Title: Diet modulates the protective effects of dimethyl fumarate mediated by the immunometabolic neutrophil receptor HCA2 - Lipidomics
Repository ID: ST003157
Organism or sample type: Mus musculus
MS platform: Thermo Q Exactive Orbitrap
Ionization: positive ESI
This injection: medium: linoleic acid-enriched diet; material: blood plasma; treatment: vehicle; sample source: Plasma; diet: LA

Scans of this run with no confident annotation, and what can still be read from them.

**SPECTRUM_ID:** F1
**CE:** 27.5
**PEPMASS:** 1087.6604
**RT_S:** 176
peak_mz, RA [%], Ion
86.0966, 20, C5H12N+
91.9487, 5, 
91.9548, 4, 
104.1073, 100, C5H14NO+
146.9822, 35, 
313.2747, 15, C19H37O3+
459.2491, 36, 
483.2477, 16, 
509.2636, 17, 
518.3235, 27, 
533.2653, 50, 
542.3247, 5, 
568.3367, 3, 
592.3406, 14, 
Assignment: Ion formula probably C56H101N2O14P2+. Another ion of the same compound would help confirm this.

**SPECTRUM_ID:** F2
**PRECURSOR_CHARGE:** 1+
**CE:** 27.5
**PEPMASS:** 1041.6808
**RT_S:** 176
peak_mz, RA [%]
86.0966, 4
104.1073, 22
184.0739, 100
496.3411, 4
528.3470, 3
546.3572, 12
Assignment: Ion formula probably C52H101N2O14P2+. The selected precursor is its M+2 isotope peak.

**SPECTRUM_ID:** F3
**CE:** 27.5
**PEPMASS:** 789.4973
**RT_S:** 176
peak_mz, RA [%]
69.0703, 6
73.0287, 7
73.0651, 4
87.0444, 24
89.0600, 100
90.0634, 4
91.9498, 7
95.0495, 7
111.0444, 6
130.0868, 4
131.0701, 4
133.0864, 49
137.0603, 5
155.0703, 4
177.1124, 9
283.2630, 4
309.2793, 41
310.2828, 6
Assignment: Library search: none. No confident formula. Small ions: 89.0600 C4H9O2+, 87.0444 C4H7O2+, 73.0287 C3H5O2+, 69.0703 C5H9+. Possible markers: 89.0600 (polyethylene glycol unit).

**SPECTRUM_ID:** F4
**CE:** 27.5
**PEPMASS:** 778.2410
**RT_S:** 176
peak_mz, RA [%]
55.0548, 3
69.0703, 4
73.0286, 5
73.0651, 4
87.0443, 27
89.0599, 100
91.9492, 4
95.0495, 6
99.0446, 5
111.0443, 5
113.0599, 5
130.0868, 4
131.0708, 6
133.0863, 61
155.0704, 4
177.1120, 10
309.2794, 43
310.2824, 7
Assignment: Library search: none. No confident formula. Small ions: 89.0599 C4H9O2+, 87.0443 C4H7O2+, 73.0286 C3H5O2+. Possible markers: 89.0599 (polyethylene glycol unit).

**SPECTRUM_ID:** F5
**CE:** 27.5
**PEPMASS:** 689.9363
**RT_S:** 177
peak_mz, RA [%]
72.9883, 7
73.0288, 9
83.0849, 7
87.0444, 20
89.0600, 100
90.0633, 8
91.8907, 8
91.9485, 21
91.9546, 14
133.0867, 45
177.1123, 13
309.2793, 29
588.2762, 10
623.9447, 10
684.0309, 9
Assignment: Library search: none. No confident formula. Small ions: 89.0600 C4H9O2+, 87.0444 C4H7O2+, 83.0849 C6H11+, 73.0288 C3H5O2+. Possible markers: 89.0600 (polyethylene glycol unit). The spectrum may be mixed.

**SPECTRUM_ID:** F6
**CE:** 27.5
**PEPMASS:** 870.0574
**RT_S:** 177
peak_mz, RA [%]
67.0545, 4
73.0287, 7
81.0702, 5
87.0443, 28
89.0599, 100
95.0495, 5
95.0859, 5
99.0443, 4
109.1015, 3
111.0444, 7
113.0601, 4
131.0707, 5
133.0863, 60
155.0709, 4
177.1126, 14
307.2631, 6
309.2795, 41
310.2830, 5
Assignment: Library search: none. No confident formula. Small ions: 95.0859 C7H11+, 89.0599 C4H9O2+, 87.0443 C4H7O2+, 73.0287 C3H5O2+. Possible markers: 89.0599 (polyethylene glycol unit). The spectrum may be mixed.

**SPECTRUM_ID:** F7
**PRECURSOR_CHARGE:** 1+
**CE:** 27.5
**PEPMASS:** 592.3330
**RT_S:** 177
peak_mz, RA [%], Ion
86.0967, 18, C5H12N+
104.1073, 100, C5H14NO+
146.9822, 22, C2H5NaO4P+
387.2899, 4, 
409.2724, 6, 
533.2656, 72, C27H43NaO7P+ loss of C3H9N
Assignment: Tentatively the lipid LPC 22:5 (C30H52NO7P, [M+Na]+).

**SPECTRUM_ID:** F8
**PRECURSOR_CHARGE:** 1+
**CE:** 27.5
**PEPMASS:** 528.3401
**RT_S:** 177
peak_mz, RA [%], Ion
71.0732, 3, 
79.0545, 2, 
81.0702, 3, C6H9+
86.0967, 59, C5H12N+
91.9498, 2, 
93.0702, 3, C7H9+
95.0857, 2, 
107.0861, 3, C8H11+
121.1015, 2, 
125.0002, 10, C2H6O4P+
163.0161, 12, C5H8O4P+
181.0266, 12, C5H10O5P+
184.0739, 11, C5H15NO4P+
387.2912, 3, C25H39O3+
469.2727, 13, C25H42O6P+ loss of C3H9N
528.3465, 100, C28H51NO6P+ (precursor)
Assignment: Ion formula probably C28H51NO6P+. Class: Glycerophospholipids. This scan alone may not settle the call.

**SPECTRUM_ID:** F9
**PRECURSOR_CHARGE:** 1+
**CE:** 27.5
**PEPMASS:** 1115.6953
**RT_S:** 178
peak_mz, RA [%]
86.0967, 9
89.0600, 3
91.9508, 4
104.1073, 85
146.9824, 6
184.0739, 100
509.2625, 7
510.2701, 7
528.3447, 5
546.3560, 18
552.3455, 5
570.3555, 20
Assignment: Ion formula probably C56H104N2NaO14P2+. The selected precursor is its M+2 isotope peak.

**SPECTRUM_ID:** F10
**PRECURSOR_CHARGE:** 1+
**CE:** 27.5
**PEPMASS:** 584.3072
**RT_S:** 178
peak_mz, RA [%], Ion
86.0967, 25, C5H12N+
104.1073, 100, C5H14NO+
162.9562, 13, C2H5KO4P+
525.2394, 18, C25H43KO7P+ loss of C3H9N
Assignment: Tentatively the lipid LPC 20:3 (C28H52NO7P, [M+K]+). Another ion of the same compound would help confirm this.

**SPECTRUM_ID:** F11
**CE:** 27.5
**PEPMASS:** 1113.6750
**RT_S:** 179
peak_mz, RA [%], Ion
86.0966, 16, C5H12N+
89.0599, 6, 
91.9528, 11, 
104.1073, 91, C5H14NO+
146.9821, 29, C2H5NaO4P+
184.0745, 3, 
363.2902, 5, 
385.2739, 5, 
459.2462, 3, 
485.2638, 3, 
509.2651, 100, 
533.2651, 8, 
568.3390, 29, 
Assignment: Ion formula probably C56H104N2NaO14P2+. Class: Glycerophospholipids.

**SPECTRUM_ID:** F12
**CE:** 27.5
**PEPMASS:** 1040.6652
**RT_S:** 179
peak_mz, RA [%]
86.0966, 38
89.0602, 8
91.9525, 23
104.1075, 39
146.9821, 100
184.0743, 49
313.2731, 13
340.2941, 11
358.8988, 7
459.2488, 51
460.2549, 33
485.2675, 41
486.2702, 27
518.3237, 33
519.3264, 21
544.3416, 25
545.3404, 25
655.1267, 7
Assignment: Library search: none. No confident formula. Small ions: 104.1075 C5H14NO+, 89.0602 C4H9O2+, 86.0966 C5H12N+. Possible markers: 104.1075 (choline).

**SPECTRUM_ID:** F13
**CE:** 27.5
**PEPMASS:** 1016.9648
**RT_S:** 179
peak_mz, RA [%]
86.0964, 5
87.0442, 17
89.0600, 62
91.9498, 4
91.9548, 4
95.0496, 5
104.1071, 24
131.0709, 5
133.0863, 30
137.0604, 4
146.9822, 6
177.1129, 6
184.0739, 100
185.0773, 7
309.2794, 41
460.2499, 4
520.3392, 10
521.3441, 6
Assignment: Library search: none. No confident formula. Small ions: 104.1071 C5H14NO+, 89.0600 C4H9O2+, 87.0442 C4H7O2+. Possible markers: 104.1071 (choline), 89.0600 (polyethylene glycol unit). The spectrum may be mixed.

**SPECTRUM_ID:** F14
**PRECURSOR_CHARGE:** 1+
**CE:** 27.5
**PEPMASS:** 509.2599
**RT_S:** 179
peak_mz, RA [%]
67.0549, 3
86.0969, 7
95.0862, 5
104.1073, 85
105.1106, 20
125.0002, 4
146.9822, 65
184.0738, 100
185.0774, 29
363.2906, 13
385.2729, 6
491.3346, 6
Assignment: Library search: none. No confident formula. Small ions: 104.1073 C5H14NO+, 95.0862 C7H11+, 86.0969 C5H12N+. Possible markers: 104.1073 (choline).

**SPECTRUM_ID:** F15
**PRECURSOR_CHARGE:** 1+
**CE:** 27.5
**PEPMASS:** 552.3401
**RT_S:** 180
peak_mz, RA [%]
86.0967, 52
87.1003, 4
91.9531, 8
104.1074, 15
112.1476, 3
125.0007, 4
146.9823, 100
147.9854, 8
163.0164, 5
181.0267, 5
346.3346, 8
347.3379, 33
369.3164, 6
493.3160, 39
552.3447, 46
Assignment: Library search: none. No confident formula. Small ions: 104.1074 C5H14NO+, 86.0967 C5H12N+. Possible markers: 86.0967 (leucine or isoleucine immonium).
